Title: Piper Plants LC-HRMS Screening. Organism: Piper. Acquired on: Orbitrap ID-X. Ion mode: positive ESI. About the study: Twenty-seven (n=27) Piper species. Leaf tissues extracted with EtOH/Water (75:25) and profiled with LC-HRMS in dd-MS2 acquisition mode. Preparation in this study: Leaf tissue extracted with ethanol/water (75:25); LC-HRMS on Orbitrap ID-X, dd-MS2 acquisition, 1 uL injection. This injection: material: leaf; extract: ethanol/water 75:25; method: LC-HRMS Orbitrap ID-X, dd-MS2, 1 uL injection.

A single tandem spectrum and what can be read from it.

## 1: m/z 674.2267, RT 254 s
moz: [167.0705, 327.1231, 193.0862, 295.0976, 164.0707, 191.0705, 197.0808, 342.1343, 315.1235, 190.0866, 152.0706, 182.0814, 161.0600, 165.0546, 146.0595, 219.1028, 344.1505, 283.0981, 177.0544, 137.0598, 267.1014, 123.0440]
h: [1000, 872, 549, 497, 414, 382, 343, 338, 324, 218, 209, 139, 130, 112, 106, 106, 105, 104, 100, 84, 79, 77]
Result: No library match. No confident formula. By mass alone: 167.0705 C9H11O3+, 152.0706 C8H10NO2+, 137.0598 C8H9O2+, 123.0440 C7H7O2+.
